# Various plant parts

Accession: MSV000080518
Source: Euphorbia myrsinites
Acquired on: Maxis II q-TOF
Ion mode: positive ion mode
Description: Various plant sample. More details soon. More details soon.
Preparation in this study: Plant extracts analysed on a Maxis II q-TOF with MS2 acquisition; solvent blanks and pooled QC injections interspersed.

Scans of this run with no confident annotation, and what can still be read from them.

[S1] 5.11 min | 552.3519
81.0693;942 = C6H9+
95.0844;1920 = C7H11+
97.0640;1281 = C6H9O+
107.0836;2786
109.0644;1288 = C7H9O+
109.1012;4163 = C8H13+
119.0863;970
121.1002;3323
123.1151;3203
131.0892;905
133.1023;1431
135.0784;975
135.1173;934
139.1113;10000 = C9H15O+
145.1028;2424
149.0947;1549 = C10H13O+
157.1026;970
157.1213;1229 = C9H17O2+
159.1159;1613 = C12H15+
161.0942;1403
161.1339;1255
163.1133;2432
165.0920;1122
173.0971;958
173.1319;873 = C13H17+
175.1137;1077
181.1218;1070 = C11H17O2+
187.1489;912
189.1312;1058
201.1275;1215 = C14H17O+
207.1047;961
229.1973;984
257.1910;1108
351.2159;4482 = C20H31O5+
517.3157;1155 = C30H45O7+ (loss of H2O + NH3)
552.3568;3767 = C30H50NO8+ (precursor)
C30H50NO8+; most likely C30H46O8 as [M+NH4]+. No structure assigned. Confidence 0.82.

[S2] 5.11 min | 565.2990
107.0495;786 = C7H7O+
133.0617;690
147.1160;740 = C11H15+
159.1223;681
173.0937;1069
175.1137;967
181.1040;1205
185.1373;638
195.1160;773 = C15H15+
211.1121;1750
213.1285;641
223.1101;1161 = C16H15O+
225.1319;2009 = C9H21O6+
235.1137;626
236.1178;659
237.1329;715 = C10H21O6+
239.1427;755 = C17H19O+
245.1555;669
253.1223;10000 = C17H17O2+
265.1553;715
267.1306;678
271.1386;1396 = C10H23O8+
277.1201;1023 = C19H17O2+
278.1234;887
293.1505;1094 = C20H21O2+
295.1649;1449
307.1312;2336 = C20H19O3+
309.1487;986 = C20H21O3+
311.1650;2194
313.1804;1624
341.1820;2522
381.2065;928
429.2203;620
468.3279;641
486.3302;672
489.2390;811
C30H45O10+; most likely C30H44O10 as [M+H]+. No structure assigned. This scan alone may not settle the call. Confidence 0.76.

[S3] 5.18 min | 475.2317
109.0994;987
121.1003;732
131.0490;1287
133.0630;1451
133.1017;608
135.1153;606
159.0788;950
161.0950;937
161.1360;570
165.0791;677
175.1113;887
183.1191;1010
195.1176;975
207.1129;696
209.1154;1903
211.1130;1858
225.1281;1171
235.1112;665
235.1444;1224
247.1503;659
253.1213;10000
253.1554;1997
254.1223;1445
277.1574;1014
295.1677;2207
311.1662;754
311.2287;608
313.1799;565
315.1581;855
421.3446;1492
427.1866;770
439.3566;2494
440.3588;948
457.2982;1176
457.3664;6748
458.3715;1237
Best ion formula, uncertain: C26H35O8+.

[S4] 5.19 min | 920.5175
81.0676;2910
85.0627;2764
91.0537;2910 = C7H7+
93.0687;7646 = C7H9+
95.0469;2969
95.0841;3831 = C7H11+
105.0669;3157
107.0856;5483 = C8H11+
117.0697;2603 = C9H9+
119.0851;8306 = C9H11+
121.0989;5952
131.0931;2793
133.1011;5161
135.0788;4927
141.0840;2676
145.0985;5659
147.1158;5264 = C11H15+
149.0981;4358
155.0892;2690
155.1117;2676
159.1161;4270 = C12H15+
173.1292;5659
177.1306;3655
185.1285;3933
221.1536;3450 = C14H21O2+
227.1256;2778 = C12H19O4+
229.1398;9751
241.1424;10000 = C13H21O4+
255.1575;2939 = C14H23O4+
257.1896;4373 = C18H25O+
273.1839;6357 = C18H25O2+
275.1923;3347
279.1984;3142 = C20H25N+•
281.1695;3245
347.2233;3684 = C24H29NO+•
920.5152;8628 = C45H78NO18+ (precursor)
Best ion formula, uncertain: C45H78NO18+. Confidence 0.54.

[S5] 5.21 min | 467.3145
105.0733;315
107.0842;438 = C8H11+
109.1015;1521 = C8H13+
111.0417;547
133.1011;519
135.0758;367
135.1197;357
145.0971;456
147.1149;526
153.0924;335
155.1042;315
159.1173;428
163.1121;448
181.1212;1382 = C11H17O2+
191.1050;2815 = C12H15O2+
193.1255;404
199.1538;369
207.1321;436
209.1153;6494 = C12H17O3+
210.1214;845
213.1611;339
229.1962;418
233.1498;428
247.1713;329
259.2017;444
285.1791;375
303.1987;464
351.2657;432 = C25H35O+
381.2394;323 = C25H33O3+ (loss of C5H10O)
421.3046;714
439.3134;1477
440.3253;781
449.3001;4124
450.3069;827
451.3172;508
467.3134;10000 = C30H43O4+ (precursor)
Best ion formula, uncertain: C30H43O4+. Confidence 0.57.
Chance of each structure for C30H42O4 [M+H]+: Ochraceolide C, C=C1C(=O)OC2CC3(C)CCC4(C)C(CCC5C6(C)CCC(=O)C(C)(C)C6C(=O)CC54C)C3C12, p=0.33; not listed, p=0.67

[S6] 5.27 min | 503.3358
95.0863;667
107.0845;760 = C8H11+
109.1000;1465 = C8H13+
119.0862;585
121.1001;596
123.1158;897 = C9H15+
133.1011;1979
135.1168;549 = C10H15+
145.1012;490 = C11H13+
147.1171;1281
149.0941;880
149.1368;999
151.1118;764 = C10H15O+
161.1318;561
175.1105;901 = C12H15O+
175.1500;483
177.1262;611 = C12H17O+
193.1216;1550 = C12H17O2+
199.1492;540
229.1205;489 = C15H17O2+
257.1875;637 = C18H25O+
275.1995;745 = C18H27O2+
303.1953;2683 = C19H27O3+
304.1989;1047
337.1946;674
347.2227;576
365.2456;666
449.2984;714
451.3114;800
467.3156;4006 = C30H43O4+ (loss of 2 H2O)
468.3170;1549
469.3316;1371
485.3238;9399 = C30H45O5+ (loss of H2O)
486.3300;2178
487.3395;877
503.3351;10000 = C30H47O6+ (precursor)
Best ion formula, uncertain: C30H47O6+. Confidence 0.63.

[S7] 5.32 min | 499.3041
97.0633;591
111.0428;967 = C6H7O2+
119.0839;685
123.0795;2032 = C8H11O+
125.0941;944
145.0988;684
149.0953;608 = C10H13O+
153.0905;823 = C9H13O2+
159.0827;692
159.1157;537 = C12H15+
161.0989;693
163.1109;666 = C11H15O+
165.0912;1190 = C10H13O2+
175.1118;653 = C12H15O+
177.0902;627 = C11H13O2+
179.1075;727
187.1089;649
207.1007;2915 = C12H15O3+
215.1420;544 = C15H19O+
231.1361;692 = C15H19O2+
233.1511;475 = C15H21O2+
249.1460;1421 = C15H21O3+
303.1916;1073
327.1909;611
341.2093;535 = C22H29O3+
355.1931;631
373.1978;1158 = C22H29O5+
399.2501;3713 = C25H35O4+
409.2351;623 = C26H33O4+ (loss of C4H10O2)
423.2512;963 = C27H35O4+ (loss of C3H8O2)
427.2477;796 = C26H35O5+ (loss of C4H8O)
441.2590;1085 = C27H37O5+ (loss of C3H6O)
463.2871;886
481.2917;5176 = C30H41O5+ (loss of H2O)
482.3048;590
499.3017;10000 = C30H43O6+ (precursor)
C30H43O6+; most likely C30H42O6 as [M+H]+. No structure assigned. Confidence 0.79.

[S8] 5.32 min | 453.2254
97.0641;752 = C6H9O+
105.0326;680 = C7H5O+
109.1010;944 = C8H13+
119.0850;805 = C9H11+
123.0772;939
163.1042;896
169.0985;666
171.0773;675
171.1194;1159
173.0974;675
177.0898;967 = C11H13O2+
181.0986;742
185.1354;1049
193.0899;910
195.1245;1192
195.1318;958
199.1494;1207
209.0939;1322 = C15H13O+
211.1114;1078 = C15H15O+
213.1293;1149
217.1940;742 = C16H25+
225.1296;915
249.1632;1423 = C19H21+
251.1430;1671 = C18H19O+
253.1191;781
267.1773;1058
276.1505;781
277.1555;1705
285.1831;771 = C19H25O2+
295.1693;3535 = C20H23O2+
313.1793;10000 = C20H25O3+
314.1799;1063
417.3136;675
435.2864;1265
435.3243;3851
453.2276;6936 = C27H33O6+ (precursor)
Best ion formula, uncertain: C27H33O6+. Confidence 0.81.

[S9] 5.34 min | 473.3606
95.0862;359
107.0845;501 = C8H11+
109.1005;1428 = C8H13+
119.0852;661 = C9H11+
121.1003;835
123.1159;337 = C9H15+
133.1000;533
135.1171;660 = C10H15+
147.1157;811 = C11H15+
149.1318;552
159.1161;572 = C12H15+
161.1312;2061
163.1494;529
173.1306;905 = C13H17+
175.1469;1282 = C13H19+
179.1409;980
187.1480;1044 = C14H19+
189.1632;820 = C14H21+
191.1406;472
191.1794;291 = C14H23+
201.1624;396 = C15H21+
203.1417;1345 = C14H19O+
205.1573;1494 = C14H21O+
215.1794;455 = C16H23+
217.1939;481 = C16H25+
221.1519;1406 = C14H21O2+
223.1702;509
229.1937;280 = C17H25+
231.1735;280 = C16H23O+
421.3457;847
437.3401;433 = C30H45O2+ (loss of 2 H2O)
439.3551;880
455.3469;2488
456.3121;305
456.3517;505
473.3594;10000 = C30H49O4+ (precursor)
Ion formula C30H49O4+; adduct and structure open. Confidence 1.00.

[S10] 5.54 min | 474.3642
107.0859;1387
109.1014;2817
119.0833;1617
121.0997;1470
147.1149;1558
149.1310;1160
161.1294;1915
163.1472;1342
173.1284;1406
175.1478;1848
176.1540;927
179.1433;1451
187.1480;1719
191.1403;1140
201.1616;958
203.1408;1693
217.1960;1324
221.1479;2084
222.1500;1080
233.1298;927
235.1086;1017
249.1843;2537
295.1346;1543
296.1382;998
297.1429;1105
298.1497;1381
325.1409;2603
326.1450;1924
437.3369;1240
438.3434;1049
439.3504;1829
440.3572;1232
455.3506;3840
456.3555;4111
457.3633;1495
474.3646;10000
Best ion formula, uncertain: C30H49O4+. What was isolated is the M+1 isotope of that ion.

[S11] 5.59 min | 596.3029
145.0624;1394
167.0836;1666
181.0991;2100
185.0927;1917
189.0883;2334
197.0939;3567
205.0954;1536
209.0956;1378 = C15H13O+
209.1265;2073
217.0929;1399
219.1110;1488
220.0852;1885
221.1317;4324 = C17H17+
223.1095;3379 = C16H15O+
233.1288;1394
235.1121;2678
237.1302;3494
247.1081;1781
248.1183;1536 = C18H16O+•
249.1234;1749
253.1255;1885 = C10H21O7+
265.1179;2198
267.1353;2617 = C18H19O2+
277.1192;1472
277.1585;2052 = C20H21O+
283.1348;1426 = C21H17N+•
295.1302;6382 = C19H19O3+
295.1674;1765 = C20H23O2+
297.1498;2313 = C22H19N+•
313.1403;2898 = C19H21O4+
315.1554;6816
325.1413;7969 = C20H21O4+
343.1521;10000 = C20H23O5+
413.1965;1859
431.2056;1942 = C24H31O7+
519.2543;5327 = C28H39O9+ (loss of C2H7NO2)
Best ion formula, uncertain: C30H46NO11+. This scan alone may not settle the call. Confidence 0.58.

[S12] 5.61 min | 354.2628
81.0682;2810
93.0693;3735 = C7H9+
95.0852;4817 = C7H11+
105.0685;5879 = C8H9+
107.0845;8330 = C8H11+
109.0637;2144 = C7H9O+
109.1028;2837
119.0847;6533 = C9H11+
121.1002;3843
123.0803;2546 = C8H11O+
123.1159;10000 = C9H15+
131.0841;3298 = C10H11+
133.0997;6138
135.1162;6108 = C10H15+
137.1322;2474 = C10H17+
143.0857;3054 = C11H11+
145.1011;4475 = C11H13+
147.0802;3240 = C10H11O+
147.1161;5293 = C11H15+
149.1302;6704
157.1002;3250 = C12H13+
159.1181;3735
161.0961;2715 = C11H13O+
161.1327;4023
163.1448;2954
171.1156;2443 = C13H15+
173.0952;2115 = C12H13O+
173.1307;3059 = C13H17+
175.1462;4653
185.1292;2118
189.1622;3572 = C14H21+
193.1559;3369
199.1464;2966
201.1625;2378
227.1806;2642
243.1758;2048
C20H36NO4+; most likely C20H32O4 as [M+NH4]+. No structure assigned. Confidence 0.81.

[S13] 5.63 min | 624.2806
106.0280;588 = C6H4NO+
124.0382;7661 = C6H6NO2+
131.0837;844
173.0942;1387 = C12H13O+
181.0997;513 = C14H13+
207.1144;512
221.1313;1405 = C17H17+
223.1108;479 = C16H15O+
223.1456;1469
233.1309;817 = C18H17+
235.1466;3459 = C18H19+
236.1505;480
237.1619;573 = C18H21+
247.1449;1498
251.1413;2343 = C18H19O+
253.1569;686 = C18H21O+
263.1413;6538 = C19H19O+
264.1460;823
265.1570;4128 = C19H21O+
266.1609;778
275.1411;1157 = C20H19O+
281.1502;1310
283.1677;956 = C19H23O2+
293.1517;10000 = C20H21O2+
294.1545;1597
311.1622;2546 = C20H23O3+
312.1636;502
353.1730;1179 = C22H25O4+
381.2040;1035 = C24H29O4+
416.1827;2095 = C26H26NO4+
434.1910;826
441.2246;568 = C26H33O6+
476.2051;597 = C28H30NO6+
494.2129;764
564.2557;696 = C32H38NO8+ (loss of C2H4O2)
624.2745;1270 = C34H42NO10+ (precursor)
Tentatively C=C(C)C1C=CC(OC(=O)c2cccnc2)C23COC(C)(C(=O)C4(OC(C)=O)CC(C)C(OC(=O)CC)C4C2OC(=O)CC)C13 or a related isomer (C34H41NO10, [M+H]+). Confidence 0.51.
Chance of each structure for C34H41NO10 [M+H]+: C=C(C)C1C=CC(OC(=O)c2cccnc2)C23COC(C)(C(=O)C4(OC(C)=O)CC(C)C(OC(=O)CC)C4C2OC(=O)CC)C13, p=0.08; C=C(C)C1C=CC(OC(=O)c2ccccn2)C23COC(C)(C(=O)C4(OC(C)=O)CC(C)C(OC(=O)CC)C4C2OC(=O)CC)C13, p=0.06; not listed, p=0.86

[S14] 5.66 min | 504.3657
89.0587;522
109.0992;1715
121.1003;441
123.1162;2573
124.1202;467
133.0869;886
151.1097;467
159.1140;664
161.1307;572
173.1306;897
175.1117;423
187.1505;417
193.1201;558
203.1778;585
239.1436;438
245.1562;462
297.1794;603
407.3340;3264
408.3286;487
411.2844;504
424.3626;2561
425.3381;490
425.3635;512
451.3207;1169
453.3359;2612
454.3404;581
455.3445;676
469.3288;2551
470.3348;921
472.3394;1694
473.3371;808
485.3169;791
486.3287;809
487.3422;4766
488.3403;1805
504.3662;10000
Best ion formula, uncertain: C30H50NO5+.

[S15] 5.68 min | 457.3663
95.0832;459
107.0871;399
109.1010;1614 = C8H13+
121.1025;382
135.1184;442
147.1161;523 = C11H15+
161.1311;1395
163.1482;485 = C12H19+
165.1276;1265 = C11H17O+
177.1261;660 = C12H17O+
177.1616;453
189.1287;406
189.1648;750
191.1764;693
193.1192;413
193.1568;400 = C13H21O+
201.1658;513
203.1403;523
203.1788;765 = C15H23+
205.1181;708
205.1582;533 = C14H21O+
217.1944;560 = C16H25+
221.1510;1802
223.1301;3162
223.1701;398
224.1333;424
231.1718;413
233.2285;488
249.1831;1042 = C16H25O2+
267.2072;371
403.3337;1195 = C30H43+ (loss of 3 H2O)
421.3425;4297 = C30H45O+ (loss of 2 H2O)
422.3448;1059
439.3537;5254 = C30H47O2+ (loss of H2O)
440.3572;1589
457.3656;10000 = C30H49O3+ (precursor)
C30H49O3+; most likely C30H48O3 as [M+H]+. No structure assigned. Confidence 0.84.

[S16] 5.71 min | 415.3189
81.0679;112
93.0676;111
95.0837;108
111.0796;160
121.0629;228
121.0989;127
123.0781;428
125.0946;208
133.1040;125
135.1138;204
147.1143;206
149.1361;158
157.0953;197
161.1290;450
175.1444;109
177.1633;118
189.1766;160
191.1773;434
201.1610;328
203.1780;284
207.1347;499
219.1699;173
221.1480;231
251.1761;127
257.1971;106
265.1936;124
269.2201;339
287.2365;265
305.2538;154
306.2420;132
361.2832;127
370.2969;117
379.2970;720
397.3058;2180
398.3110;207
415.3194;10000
Best ion formula, uncertain: C27H43O3+.
